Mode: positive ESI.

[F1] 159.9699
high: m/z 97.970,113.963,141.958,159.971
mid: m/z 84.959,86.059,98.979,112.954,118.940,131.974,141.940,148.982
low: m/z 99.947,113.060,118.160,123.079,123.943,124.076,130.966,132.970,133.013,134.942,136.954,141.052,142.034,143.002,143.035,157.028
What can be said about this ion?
Reads as inorganic or metal-containing ion. Confidence 0.80. It comes off at 0.7 min.

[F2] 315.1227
high: m/z 149.061 [C9H9O2+ loss of C9H10O3]
mid: m/z 105.032,150.062
low: m/z 77.039,86.096,127.090,131.969,154.999,169.032,171.115,192.995,197.062,202.985,213.927,264.037,269.975,296.102,299.890
What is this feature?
C18H19O5+; most likely C18H18O5 as [M+H]+. No structure assigned. A better scan would help confirm this. Confidence 0.77. It comes off at 0.7 min.
Chance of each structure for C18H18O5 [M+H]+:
Diethylene glycol dibenzoate, O=C(OCCOCCOC(=O)c1ccccc1)c1ccccc1 31%
something else 69%

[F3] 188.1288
high: m/z 142.124 [C8H16NO+ loss of CH2O2]
mid: m/z 86.097 [C5H12N+ loss of C4H6O3],188.129 [C9H18NO3+ precursor]
low: m/z 82.065,84.960,86.059,100.076,102.969,118.088,124.112,128.951,143.128,146.084,163.964
Annotation?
C9H18NO3+; most likely C9H17NO3 as [M+H]+. No structure assigned. Class: Carboxylic acids and derivatives. A better scan would help confirm this. Confidence 0.91. It comes off at 0.7 min.
Chance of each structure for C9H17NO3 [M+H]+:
1-butyl-4-hydroxypyrrolidine-2-carboxylic acid, CCCCN1CC(O)CC1C(=O)O 7%
4-methyl-2-(2-oxopropylamino)pentanoic acid, CC(=O)CNC(CC(C)C)C(=O)O 7%
4-hydroxy-1-(2-methylpropyl)pyrrolidine-2-carboxylic acid, CC(C)CN1CC(O)CC1C(=O)O 5%
something else 81%

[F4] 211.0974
high: m/z 105.033 [C7H5O+ loss of C4H10O3],149.059 [C9H9O2+ loss of C2H6O2]
mid: m/z 150.059
low: m/z 81.032,87.010,96.998,99.040,102.057,106.036,114.025,125.055,133.958,134.059,146.088,149.955,160.182,160.988,162.968,168.955,175.022,176.066,177.916,179.067,182.118,183.149,191.049,193.002,204.133
Annotation?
C11H15O4+; most likely C11H14O4 as [M+H]+. No structure assigned. Class: Benzene and substituted derivatives. Confidence 0.81. It comes off at 0.7 min.
Chance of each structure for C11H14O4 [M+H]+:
2-(2-Hydroxyethoxy)ethyl benzoate, O=C(OCCOCCO)c1ccccc1 38%
2-(methoxymethoxy)ethyl benzoate, COCOCCOC(=O)c1ccccc1 18%
something else 44%

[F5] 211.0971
high: m/z 149.061 [C9H9O2+ loss of C2H6O2]
mid: m/z 105.035 [C7H5O+ loss of C4H10O3]
low: m/z 77.037,84.959,88.965,89.059,91.018,97.065,106.035,107.956,113.037,114.066,116.075,117.974,119.075,145.033,147.123,149.986,150.068,150.097,153.093,158.172,163.935,166.986,168.974,192.990,193.125,195.078
Which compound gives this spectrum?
C11H15O4+; most likely C11H14O4 as [M+H]+. No structure assigned. Class: Benzene and substituted derivatives. Confidence 0.71. It comes off at 0.7 min.
Chance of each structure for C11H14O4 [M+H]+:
2-(2-Hydroxyethoxy)ethyl benzoate, O=C(OCCOCCO)c1ccccc1 38%
2-(methoxymethoxy)ethyl benzoate, COCOCCOC(=O)c1ccccc1 6%
something else 56%

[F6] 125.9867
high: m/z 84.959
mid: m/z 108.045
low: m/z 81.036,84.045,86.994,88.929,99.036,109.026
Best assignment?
Probably not a sample metabolite as such: calcium adduct ion, CaC3H4NO2+. Confidence 0.65. It comes off at 0.7 min.

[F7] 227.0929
high: m/z 105.033 [C7H5O+ loss of C4H10O4],149.061 [C9H9O2+ loss of C2H6O3]
mid: m/z 77.038 [C6H5+ loss of C5H10O5],122.065,145.049 [C6H9O4+ loss of C5H6O],150.065,157.988,161.969,164.019,167.069,182.040
low: m/z 93.070 [C7H9+ loss of C4H6O5],97.970,105.070 [C8H9+ loss of C3H6O5],106.036,113.035,114.956,119.061,126.056,131.966,142.085,143.959,148.002,148.038,159.972,165.058,177.058,211.167
What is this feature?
Tentative composition C11H15O5+. Confidence 0.55. It comes off at 0.7 min.
Chance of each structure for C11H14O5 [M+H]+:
O=C(OCCOCOCO)c1ccccc1 (in silico) 11%
something else 89%

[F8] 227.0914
high: m/z 105.034 [C7H5O+ loss of C4H10O4],149.061 [C9H9O2+ loss of C2H6O3]
mid: m/z 91.052,113.035,123.042,167.073
low: m/z 95.051,102.956,103.053,116.974,128.944,132.903,134.036,138.101,142.090,151.037,152.048,160.973,163.965,168.080,170.125,177.046,181.123,184.986,196.129,199.150,209.155,211.117
What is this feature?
C11H15O5+; most likely C11H14O5 as [M+H]+. No structure assigned. A better scan would help confirm this. Confidence 0.73. It comes off at 0.8 min.
Chance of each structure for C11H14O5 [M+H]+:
Genipin, COC(=O)C1=COC(O)C2C(CO)=CCC12 29%
something else 71%

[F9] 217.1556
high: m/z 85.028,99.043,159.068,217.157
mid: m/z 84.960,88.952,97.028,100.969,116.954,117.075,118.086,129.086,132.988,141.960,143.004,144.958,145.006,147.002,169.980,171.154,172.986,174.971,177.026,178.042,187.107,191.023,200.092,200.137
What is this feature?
Unassigned. It comes off at 0.8 min.

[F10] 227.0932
high: m/z 149.060 [C9H9O2+ loss of C2H6O3]
mid: m/z 85.030,99.042,105.034 [C7H5O+ loss of C4H10O4],113.035,150.062,177.051
low: m/z 97.969,103.055 [C8H7+ loss of C3H8O5],109.100,113.963,117.090,120.012,121.065 [C8H9O+ loss of C3H6O4],127.039 [C6H7O3+ loss of C5H8O2],128.952,137.049,151.047,151.106,152.985,167.068,169.073,177.105,186.002,208.087,209.080,212.042,220.135
Best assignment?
Ion formula C11H15O5+; adduct and structure open. A better scan would help confirm this. Confidence 0.96. It comes off at 0.8 min.
Chance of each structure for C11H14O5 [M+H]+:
Genipin, COC(=O)C1=COC(O)C2C(CO)=CCC12 10%
epoxyserinone B, COC1=CC(=O)C2(C)OC23CC(C)OC13O 6%
C=C1C2OC(OC)C3C1C1OC1C3(CO)O2 3%
something else 81%

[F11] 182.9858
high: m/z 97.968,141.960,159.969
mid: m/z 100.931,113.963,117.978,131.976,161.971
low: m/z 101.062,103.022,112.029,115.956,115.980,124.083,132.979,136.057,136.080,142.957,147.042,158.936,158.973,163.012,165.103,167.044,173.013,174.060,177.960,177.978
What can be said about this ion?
Reads as inorganic or metal-containing ion. Confidence 0.80. It comes off at 0.8 min.

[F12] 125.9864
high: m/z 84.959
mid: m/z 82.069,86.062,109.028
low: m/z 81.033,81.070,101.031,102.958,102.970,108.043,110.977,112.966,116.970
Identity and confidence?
Reads as inorganic or metal-containing ion. A better scan would help confirm this. Confidence 0.76. It comes off at 0.8 min.

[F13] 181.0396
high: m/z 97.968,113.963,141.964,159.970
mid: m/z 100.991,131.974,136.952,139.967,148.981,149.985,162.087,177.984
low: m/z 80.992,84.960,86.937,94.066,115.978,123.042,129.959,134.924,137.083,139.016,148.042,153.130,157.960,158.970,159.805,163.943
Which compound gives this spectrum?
Reads as inorganic or metal-containing ion. Confidence 0.80. It comes off at 0.8 min.

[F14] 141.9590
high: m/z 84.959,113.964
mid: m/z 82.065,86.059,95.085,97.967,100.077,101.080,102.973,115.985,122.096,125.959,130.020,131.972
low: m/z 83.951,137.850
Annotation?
Reads as inorganic or metal-containing ion. Confidence 0.80. It comes off at 0.8 min.

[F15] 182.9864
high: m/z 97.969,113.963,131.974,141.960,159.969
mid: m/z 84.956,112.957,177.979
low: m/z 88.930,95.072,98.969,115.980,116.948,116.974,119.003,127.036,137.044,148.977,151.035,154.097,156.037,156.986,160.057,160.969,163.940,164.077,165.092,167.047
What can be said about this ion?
Reads as inorganic or metal-containing ion. Confidence 0.80. It comes off at 0.8 min.

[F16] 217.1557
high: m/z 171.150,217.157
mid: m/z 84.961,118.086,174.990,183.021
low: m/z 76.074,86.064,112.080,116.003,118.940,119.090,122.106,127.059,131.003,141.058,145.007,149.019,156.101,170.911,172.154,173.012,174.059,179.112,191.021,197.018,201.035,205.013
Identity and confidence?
Tentative composition C10H21N2O3+. It comes off at 0.8 min.

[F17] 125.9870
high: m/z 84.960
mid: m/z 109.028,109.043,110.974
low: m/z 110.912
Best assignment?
Reads as inorganic or metal-containing ion. Confidence 0.65. It comes off at 0.8 min.

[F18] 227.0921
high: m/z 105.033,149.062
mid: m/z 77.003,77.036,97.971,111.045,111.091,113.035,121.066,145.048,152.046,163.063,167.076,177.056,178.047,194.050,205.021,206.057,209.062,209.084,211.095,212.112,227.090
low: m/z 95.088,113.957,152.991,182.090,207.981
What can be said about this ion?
Tentative composition C11H15O5+. Much of the strong signal is not assigned to this ion. It comes off at 0.8 min.

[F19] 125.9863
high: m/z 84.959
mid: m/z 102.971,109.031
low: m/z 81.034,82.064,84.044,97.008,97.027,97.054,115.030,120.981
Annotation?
Probably not a sample metabolite as such: calcium adduct ion, CaC3H4NO2+. Confidence 0.65. It comes off at 0.8 min.

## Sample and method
Organism or sample type: Homo sapiens
Acquired on: maXis
Preparation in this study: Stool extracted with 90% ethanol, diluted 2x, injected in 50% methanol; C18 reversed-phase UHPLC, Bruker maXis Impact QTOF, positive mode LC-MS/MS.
Clinical group: rotavirus vaccine responder
Treatment: antibiotic use: <1 week
Extract: 90% ethanol
Material: stool
Cesarean delivery: No
Title: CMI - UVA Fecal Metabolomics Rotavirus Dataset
